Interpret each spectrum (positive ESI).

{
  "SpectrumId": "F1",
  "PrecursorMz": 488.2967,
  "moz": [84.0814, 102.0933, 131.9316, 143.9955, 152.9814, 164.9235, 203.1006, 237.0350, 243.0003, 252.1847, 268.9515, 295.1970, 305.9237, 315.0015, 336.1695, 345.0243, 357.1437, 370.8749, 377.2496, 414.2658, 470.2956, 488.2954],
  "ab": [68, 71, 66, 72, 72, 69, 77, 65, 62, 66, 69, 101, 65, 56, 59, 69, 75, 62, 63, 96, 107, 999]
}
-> Composition C26H43NNaO6+; not identified further. A better scan would help confirm this. Eluted at 4.6 min.

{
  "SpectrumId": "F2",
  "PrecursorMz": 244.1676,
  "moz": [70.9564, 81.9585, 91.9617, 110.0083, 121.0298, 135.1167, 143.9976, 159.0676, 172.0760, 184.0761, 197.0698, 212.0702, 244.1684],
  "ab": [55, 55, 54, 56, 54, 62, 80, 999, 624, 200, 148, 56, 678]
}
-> C16H22NO+; most likely C16H21NO as [M+H]+. No structure assigned. A better scan would help confirm this. Estimated probability 0.74. Eluted at 5.3 min.
Fragment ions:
  135.1167 = C10H15+
  159.0676 = C10H9NO+•
  172.0760 = C11H10NO+ (C5H12 lost)
  244.1684 = C16H22NO+ (precursor)
Structure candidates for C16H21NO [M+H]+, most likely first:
  HHQ, CCCCCCCc1cc(=O)c2ccccc2[nH]1, p=0.35
  2-(5-methylhexyl)-1H-quinolin-4-one, CC(C)CCCCc1cc(=O)c2ccccc2[nH]1, p=0.03
  other, p=0.62

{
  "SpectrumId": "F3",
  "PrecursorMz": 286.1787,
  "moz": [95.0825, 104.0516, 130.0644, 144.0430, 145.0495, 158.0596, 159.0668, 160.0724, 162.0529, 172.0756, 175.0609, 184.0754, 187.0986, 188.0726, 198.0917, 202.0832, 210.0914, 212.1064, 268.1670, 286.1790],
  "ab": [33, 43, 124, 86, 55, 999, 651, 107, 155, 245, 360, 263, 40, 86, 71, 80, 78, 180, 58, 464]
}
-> Tentatively CCCCCC=CCc1c(C)c(O)c2ccccc2[n+]1[O-] or a related isomer (C18H23NO2, [M+H]+). Estimated probability 0.59. Eluted at 5.5 min.
Fragment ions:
  130.0644 = C9H8N+
  144.0430 = C9H6NO+
  158.0596 = C10H8NO+
  159.0668 = C10H9NO+•
  172.0756 = C11H10NO+
  184.0754 = C12H10NO+
  198.0917 = C13H12NO+ (C5H12O lost)
  212.1064 = C14H14NO+ (C4H10O lost)
  286.1790 = C18H24NO2+ (precursor)
Structure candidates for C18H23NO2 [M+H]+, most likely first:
  1-hydroxy-2-(non-1-en-1-yl)quinolin-4-one, CCCCCCCC=Cc1cc(=O)c2ccccc2n1O, p=0.30
  CCCCCC=CCc1c(C)c(O)c2ccccc2[n+]1[O-], p=0.15
  other, p=0.55

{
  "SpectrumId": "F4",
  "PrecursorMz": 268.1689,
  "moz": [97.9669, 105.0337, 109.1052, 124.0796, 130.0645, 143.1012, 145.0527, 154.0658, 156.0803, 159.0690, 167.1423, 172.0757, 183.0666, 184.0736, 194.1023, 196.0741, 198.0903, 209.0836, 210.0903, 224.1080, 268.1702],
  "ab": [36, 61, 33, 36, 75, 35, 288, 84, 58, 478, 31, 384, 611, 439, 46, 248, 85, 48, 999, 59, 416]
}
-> Low-mass fragments fit 156.0803 C11H10N+, 130.0645 C9H8N+. No formula scored well. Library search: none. Eluted at 5.6 min.

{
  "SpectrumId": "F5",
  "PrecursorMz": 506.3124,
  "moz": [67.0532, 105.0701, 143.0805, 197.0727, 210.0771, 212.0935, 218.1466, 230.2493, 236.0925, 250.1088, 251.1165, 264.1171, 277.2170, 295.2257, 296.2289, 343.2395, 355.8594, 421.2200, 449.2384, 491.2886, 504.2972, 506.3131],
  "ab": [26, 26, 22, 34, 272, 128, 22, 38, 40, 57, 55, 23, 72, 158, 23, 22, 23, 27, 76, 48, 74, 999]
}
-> Low-mass fragments fit 143.0805 C6H11N2O2+, 105.0701 C8H9+, 67.0532 C5H7+. No formula scored well. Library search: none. Eluted at 5.6 min.

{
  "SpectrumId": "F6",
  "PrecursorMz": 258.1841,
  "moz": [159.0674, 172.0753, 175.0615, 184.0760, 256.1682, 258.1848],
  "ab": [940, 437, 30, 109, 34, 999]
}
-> Tentatively 2-n-octyl-4-hydroxyquinoline, CCCCCCCCc1cc(=O)c2ccccc2[nH]1 (C17H23NO, [M+H]+). Estimated probability 0.62. Eluted at 5.6 min.
Fragment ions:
  159.0674 = C10H9NO+•
  172.0753 = C11H10NO+ (C6H14 lost)
  258.1848 = C17H24NO+ (precursor)
Structure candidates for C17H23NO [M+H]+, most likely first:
  2-n-octyl-4-hydroxyquinoline, CCCCCCCCc1cc(=O)c2ccccc2[nH]1, p=0.62
  2-(6-methylheptyl)-1H-quinolin-4-one, CC(C)CCCCCc1cc(=O)c2ccccc2[nH]1, p=0.05
  2-(4-methylheptyl)-1H-quinolin-4-one, CCCC(C)CCCc1cc(=O)c2ccccc2[nH]1, p=0.04
  other, p=0.29

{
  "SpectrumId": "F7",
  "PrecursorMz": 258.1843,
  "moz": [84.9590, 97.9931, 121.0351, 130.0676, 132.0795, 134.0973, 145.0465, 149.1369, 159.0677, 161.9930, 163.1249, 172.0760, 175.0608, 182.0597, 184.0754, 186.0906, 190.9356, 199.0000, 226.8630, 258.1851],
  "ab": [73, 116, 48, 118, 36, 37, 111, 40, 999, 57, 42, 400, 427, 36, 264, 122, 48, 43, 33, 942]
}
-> C17H24NO+; most likely C17H23NO as [M+H]+. No structure assigned. A better scan would help confirm this. Estimated probability 0.92. Eluted at 5.6 min.
Fragment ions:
  159.0677 = C10H9NO+•
  172.0760 = C11H10NO+ (C6H14 lost)
  186.0906 = C12H12NO+ (C5H12 lost)
  258.1851 = C17H24NO+ (precursor)
Structure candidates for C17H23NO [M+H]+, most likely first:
  2-n-octyl-4-hydroxyquinoline, CCCCCCCCc1cc(=O)c2ccccc2[nH]1, p=0.39
  2-(6-methylheptyl)-1H-quinolin-4-one, CC(C)CCCCCc1cc(=O)c2ccccc2[nH]1, p=0.04
  2-(5-methylheptyl)-1H-quinolin-4-one, CCC(C)CCCCc1cc(=O)c2ccccc2[nH]1, p=0.03
  2-(4-methylheptyl)-1H-quinolin-4-one, CCCC(C)CCCc1cc(=O)c2ccccc2[nH]1, p=0.03
  6-butyl-2-(2-methylpropyl)-1H-quinolin-4-one, CCCCc1ccc2[nH]c(CC(C)C)cc(=O)c2c1, p=0.03
  other, p=0.48

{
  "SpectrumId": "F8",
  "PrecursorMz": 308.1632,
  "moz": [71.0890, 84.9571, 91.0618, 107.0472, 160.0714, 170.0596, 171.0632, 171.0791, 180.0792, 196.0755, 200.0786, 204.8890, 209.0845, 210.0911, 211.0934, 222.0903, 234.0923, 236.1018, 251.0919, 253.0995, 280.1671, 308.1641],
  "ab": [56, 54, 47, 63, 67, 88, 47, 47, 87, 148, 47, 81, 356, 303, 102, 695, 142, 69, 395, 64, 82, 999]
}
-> C20H22NO2+; most likely C20H21NO2 as [M+H]+. No structure assigned. Estimated probability 0.78. Eluted at 5.6 min.
Fragment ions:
  170.0596 = C11H8NO+
  171.0791 = C12H11O+
  180.0792 = C13H10N+
  196.0755 = C13H10NO+
  210.0911 = C14H12NO+ (C6H10O lost)
  222.0903 = C15H12NO+ (C5H10O lost)
  251.0919 = C16H13NO2+•
  280.1671 = C19H22NO+ (CO lost)
  308.1641 = C20H22NO2+ (precursor)

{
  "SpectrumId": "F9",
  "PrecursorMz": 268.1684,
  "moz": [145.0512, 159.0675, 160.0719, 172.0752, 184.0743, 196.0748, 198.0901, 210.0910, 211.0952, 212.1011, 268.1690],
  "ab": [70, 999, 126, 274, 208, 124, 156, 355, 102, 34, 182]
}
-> C18H22NO+; most likely C18H21NO as [M+H]+. No structure assigned. Estimated probability 0.83. Eluted at 5.8 min.
Fragment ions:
  159.0675 = C10H9NO+•
  172.0752 = C11H10NO+ (C7H12 lost)
  184.0743 = C12H10NO+ (C6H12 lost)
  196.0748 = C13H10NO+ (C5H12 lost)
  198.0901 = C13H12NO+ (C5H10 lost)
  210.0910 = C14H12NO+ (C4H10 lost)
  268.1690 = C18H22NO+ (precursor)
Structure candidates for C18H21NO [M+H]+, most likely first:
  CCCCCC=CC=Cc1cc(=O)c2ccccc2[nH]1 (in silico), p=0.11
  CCCCC=C1CC1c1[nH]c2ccccc2c(=O)c1C, p=0.05
  other, p=0.84

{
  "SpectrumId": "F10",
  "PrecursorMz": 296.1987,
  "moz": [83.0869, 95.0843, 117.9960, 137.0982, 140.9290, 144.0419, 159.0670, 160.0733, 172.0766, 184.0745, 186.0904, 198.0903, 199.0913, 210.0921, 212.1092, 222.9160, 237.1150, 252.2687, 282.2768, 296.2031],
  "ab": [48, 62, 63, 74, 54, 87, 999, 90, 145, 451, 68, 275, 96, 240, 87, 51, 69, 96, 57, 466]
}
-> Tentative formulas, best first: C20H26NO+ (40% of fragment height). Top candidate: [M+H]+ of C20H25NO. Under C20H26NO+: assigned ions: 198.0903 C13H12NO+, 186.0904 C12H12NO+, 184.0745 C12H10NO+, 95.0843 C7H11+. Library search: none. Eluted at 6.2 min.

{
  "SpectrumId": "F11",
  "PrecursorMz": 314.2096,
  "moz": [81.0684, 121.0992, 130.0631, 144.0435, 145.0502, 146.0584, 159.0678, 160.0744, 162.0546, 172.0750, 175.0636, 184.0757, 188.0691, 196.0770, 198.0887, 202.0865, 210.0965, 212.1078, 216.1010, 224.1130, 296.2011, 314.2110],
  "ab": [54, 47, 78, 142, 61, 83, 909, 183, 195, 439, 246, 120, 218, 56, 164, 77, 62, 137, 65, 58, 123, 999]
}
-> C20H28NO2+; most likely C20H27NO2 as [M+H]+. No structure assigned. Estimated probability 0.88. Eluted at 6.4 min.
Fragment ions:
  144.0435 = C9H6NO+
  159.0678 = C10H9NO+•
  160.0744 = C10H10NO+
  162.0546 = C9H8NO2+
  172.0750 = C11H10NO+
  184.0757 = C12H10NO+
  188.0691 = C11H10NO2+
  202.0865 = C12H12NO2+
  216.1010 = C13H14NO2+ (C7H14 lost)
  296.2011 = C20H26NO+ (H2O lost)
  314.2110 = C20H28NO2+ (precursor)
Structure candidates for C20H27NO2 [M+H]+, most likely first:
  2-((Z)-undec-4'-enyl)-4-hydroxyquinoline N-oxide, CCCCCCC=CCCCc1cc(O)c2ccccc2[n+]1[O-], p=0.30
  other, p=0.70

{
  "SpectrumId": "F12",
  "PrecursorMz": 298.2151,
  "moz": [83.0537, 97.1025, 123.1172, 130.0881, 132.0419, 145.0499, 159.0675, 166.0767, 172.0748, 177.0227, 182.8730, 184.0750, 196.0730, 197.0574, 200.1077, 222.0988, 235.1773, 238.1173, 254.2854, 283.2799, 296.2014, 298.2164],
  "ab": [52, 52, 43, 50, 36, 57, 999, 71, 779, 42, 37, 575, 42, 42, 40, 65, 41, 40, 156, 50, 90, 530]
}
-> Tentative formulas, best first: C20H28NO+ (52% of fragment height). Top candidate: [M+H]+ of C20H27NO. Under C20H28NO+: main product ions: 184.0750 C12H10NO+, 172.0748 C11H10NO+, 123.1172 C9H15+. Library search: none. Eluted at 6.4 min.

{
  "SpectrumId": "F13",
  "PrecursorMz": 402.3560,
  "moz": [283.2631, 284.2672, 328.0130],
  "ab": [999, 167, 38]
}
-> [M]+ of C23H48NO4; probably 2-hexadecanoyloxyethyl-bis(2-hydroxyethyl)-methylazanium, CCCCCCCCCCCCCCCC(=O)OCC[N+](C)(CCO)CCO or a near isomer. Estimated probability 0.70. Eluted at 6.7 min.
Fragment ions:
  283.2631 = C18H35O2+
Structure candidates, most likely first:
  2-hexadecanoyloxyethyl-bis(2-hydroxyethyl)-methylazanium, CCCCCCCCCCCCCCCC(=O)OCC[N+](C)(CCO)CCO as [M]+, p=0.70
  2-[2-[2-(methylamino)ethoxy]ethoxy]ethyl hexadecanoate, CCCCCCCCCCCCCCCC(=O)OCCOCCOCCNC as [M+H]+, p=0.05
  other, p=0.25

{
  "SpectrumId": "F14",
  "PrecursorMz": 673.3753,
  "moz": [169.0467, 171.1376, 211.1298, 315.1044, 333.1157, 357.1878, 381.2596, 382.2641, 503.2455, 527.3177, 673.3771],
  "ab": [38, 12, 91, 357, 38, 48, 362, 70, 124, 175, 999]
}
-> Tentatively Rha-Rha-C10-C10, CCCCCCCC(CC(=O)O)OC(=O)CC(CCCCCCC)OC1OC(C)C(O)C(O)C1OC1OC(C)C(O)C(O)C1O or a related isomer (C32H58O13, [M+Na]+). Estimated probability 0.66. Eluted at 6.7 min.
Fragment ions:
  169.0467 = C6H10NaO4+
  211.1298 = C10H20NaO3+
  315.1044 = C12H20NaO8+
  381.2596 = C20H38NaO5+
  527.3177 = C26H48NaO9+
  673.3771 = C32H58NaO13+ (precursor)
Structure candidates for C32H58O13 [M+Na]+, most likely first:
  Rha-Rha-C10-C10, CCCCCCCC(CC(=O)O)OC(=O)CC(CCCCCCC)OC1OC(C)C(O)C(O)C1OC1OC(C)C(O)C(O)C1O, p=0.66
  CCCCCCCC(CC(=O)O)OC(=O)CC(CCCCCCC)OC1OC(C)C(O)C(OC2OC(C)C(O)C(O)C2O)C1O, p=0.06
  CCCCCCCC(CC(=O)O)OC(=O)CC(CCCCCCC)OC1(OC2OC(C)C(O)C(O)C2O)COC(C)C(O)C1O, p=0.05
  CCCCCC(C)C(CC(=O)O)OC(=O)CC(OC1OC(C)C(O)C(O)C1OC1OC(C)C(O)C(O)C1O)C(C)CCCCC, p=0.04
  other, p=0.19

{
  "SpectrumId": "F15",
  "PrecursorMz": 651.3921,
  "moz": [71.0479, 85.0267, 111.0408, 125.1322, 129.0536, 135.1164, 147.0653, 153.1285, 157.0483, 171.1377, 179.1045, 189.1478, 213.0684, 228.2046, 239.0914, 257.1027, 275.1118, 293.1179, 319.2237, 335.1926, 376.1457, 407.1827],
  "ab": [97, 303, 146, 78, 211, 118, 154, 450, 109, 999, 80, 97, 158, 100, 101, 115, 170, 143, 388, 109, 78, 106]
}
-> C32H59O13+; most likely C32H58O13 as [M+H]+. No structure assigned. Estimated probability 0.77. Eluted at 6.8 min.
Fragment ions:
  125.1322 = C9H17+
  129.0536 = C6H9O3+
  135.1164 = C10H15+
  147.0653 = C6H11O4+
  157.0483 = C7H9O4+
  171.1377 = C10H19O2+
  189.1478 = C10H21O3+
  213.0684 = C17H9+
  239.0914 = C12H15O5+
  275.1118 = C12H19O7+
  293.1179 = C19H17O3+
Structure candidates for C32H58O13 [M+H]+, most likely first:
  Rha-Rha-C10-C10, CCCCCCCC(CC(=O)O)OC(=O)CC(CCCCCCC)OC1OC(C)C(O)C(O)C1OC1OC(C)C(O)C(O)C1O, p=0.39
  CCCCCCCC(CC(=O)O)OC(=O)CC(CCCCCCC)OC1OC(C)C(O)C(OC2OC(C)C(O)C(O)C2O)C1O, p=0.13
  other, p=0.48

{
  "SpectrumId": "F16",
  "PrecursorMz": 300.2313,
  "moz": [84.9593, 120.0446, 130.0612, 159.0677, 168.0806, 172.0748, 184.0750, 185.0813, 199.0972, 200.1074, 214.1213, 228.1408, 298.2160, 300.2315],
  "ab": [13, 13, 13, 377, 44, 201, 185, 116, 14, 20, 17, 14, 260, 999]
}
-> Tentative formulas, best first: C20H30NO+ (49% of fragment height). Top candidate: [M+H]+ of C20H29NO. Under C20H30NO+: main product ions: 214.1213 C14H16NO+, 200.1074 C13H14NO+, 172.0748 C11H10NO+. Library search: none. Eluted at 7.0 min.

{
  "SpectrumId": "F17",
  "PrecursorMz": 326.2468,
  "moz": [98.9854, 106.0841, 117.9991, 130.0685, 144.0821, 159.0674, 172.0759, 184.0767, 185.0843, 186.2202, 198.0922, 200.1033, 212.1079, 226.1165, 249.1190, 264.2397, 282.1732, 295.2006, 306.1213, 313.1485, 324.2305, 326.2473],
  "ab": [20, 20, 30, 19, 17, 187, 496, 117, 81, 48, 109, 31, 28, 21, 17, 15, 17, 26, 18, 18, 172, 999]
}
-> C22H32NO+; most likely C22H31NO as [M+H]+. No structure assigned. A better scan would help confirm this. Estimated probability 0.90. Eluted at 7.2 min.
Fragment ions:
  159.0674 = C10H9NO+•
  172.0759 = C11H10NO+
  326.2473 = C22H32NO+ (precursor)
Structure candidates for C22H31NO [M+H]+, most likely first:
  2-[(E)-tridec-4-enyl]-1H-quinolin-4-one, CCCCCCCCC=CCCCc1cc(=O)c2ccccc2[nH]1, p=0.41
  3-[(E)-dodec-1-enyl]-2-methyl-1H-quinolin-4-one, CCCCCCCCCCC=Cc1c(C)[nH]c2ccccc2c1=O, p=0.04
  other, p=0.55

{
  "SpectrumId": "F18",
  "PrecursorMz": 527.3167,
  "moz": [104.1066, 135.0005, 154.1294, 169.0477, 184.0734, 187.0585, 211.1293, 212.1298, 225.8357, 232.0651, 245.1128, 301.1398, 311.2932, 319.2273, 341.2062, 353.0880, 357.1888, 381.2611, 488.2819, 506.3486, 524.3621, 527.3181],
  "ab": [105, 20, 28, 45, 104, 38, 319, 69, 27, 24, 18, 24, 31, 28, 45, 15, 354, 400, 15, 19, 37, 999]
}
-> [M+Na]+ of C26H48O9; probably Rha-C10-C10, CCCCCCCC(CC(=O)O)OC(=O)CC(CCCCCCC)OC1OC(C)C(O)C(O)C1O or a near isomer. Likely class: Fatty Acyls. Estimated probability 0.76. Eluted at 7.3 min.
Fragment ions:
  184.0734 = C9H12O4+•
  187.0585 = C8H11O5+
  211.1293 = C10H20NaO3+
  311.2932 = C20H39O2+
  381.2611 = C20H38NaO5+
  527.3181 = C26H48NaO9+ (precursor)
Structure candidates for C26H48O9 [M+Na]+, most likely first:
  Rha-C10-C10, CCCCCCCC(CC(=O)O)OC(=O)CC(CCCCCCC)OC1OC(C)C(O)C(O)C1O, p=0.76
  other, p=0.24

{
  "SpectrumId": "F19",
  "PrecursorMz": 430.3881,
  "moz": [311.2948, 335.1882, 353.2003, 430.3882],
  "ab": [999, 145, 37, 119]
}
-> Ion formula probably C25H52NO4+. Estimated probability 0.67. Eluted at 7.4 min.
Fragment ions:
  311.2948 = C20H39O2+
  430.3882 = C25H52NO4+ (precursor)

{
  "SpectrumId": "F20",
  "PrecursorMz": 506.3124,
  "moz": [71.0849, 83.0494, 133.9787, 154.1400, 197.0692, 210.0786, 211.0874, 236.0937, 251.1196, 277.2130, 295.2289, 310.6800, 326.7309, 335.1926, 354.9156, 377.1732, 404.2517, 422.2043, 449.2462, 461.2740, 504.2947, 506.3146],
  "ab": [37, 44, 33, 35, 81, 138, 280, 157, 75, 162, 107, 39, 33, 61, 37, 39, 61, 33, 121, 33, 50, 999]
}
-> Low-mass fragments fit 83.0494 C5H7O+, 71.0849 C5H11+. No formula scored well. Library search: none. Eluted at 7.4 min.

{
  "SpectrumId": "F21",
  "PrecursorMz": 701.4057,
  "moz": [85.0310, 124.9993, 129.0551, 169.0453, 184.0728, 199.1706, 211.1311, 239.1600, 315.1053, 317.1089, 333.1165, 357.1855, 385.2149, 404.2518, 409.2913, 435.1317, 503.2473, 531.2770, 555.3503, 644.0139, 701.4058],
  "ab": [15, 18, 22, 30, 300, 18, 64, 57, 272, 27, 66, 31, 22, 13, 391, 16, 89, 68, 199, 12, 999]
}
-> Losses from the precursor: C6H10O4 to 555.3503. Low-mass fragments fit 129.0551 C6H9O3+. No formula scored well. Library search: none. Eluted at 7.5 min.

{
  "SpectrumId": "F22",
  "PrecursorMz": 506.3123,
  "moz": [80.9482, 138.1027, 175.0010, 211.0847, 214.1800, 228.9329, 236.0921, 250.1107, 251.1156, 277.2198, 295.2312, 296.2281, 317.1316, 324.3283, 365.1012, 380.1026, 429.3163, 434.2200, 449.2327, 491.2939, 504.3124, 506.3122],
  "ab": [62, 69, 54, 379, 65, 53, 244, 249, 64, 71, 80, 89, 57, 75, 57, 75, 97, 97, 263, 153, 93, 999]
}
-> No formula scored well. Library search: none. Eluted at 7.7 min.

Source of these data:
Organism or sample type: Pseudomonas aeruginosa
Acquired on: impact
Strain: PAO1
Medium: SCFM1 with 0.5% porcine gastric mucin
Time: 72 h
Project: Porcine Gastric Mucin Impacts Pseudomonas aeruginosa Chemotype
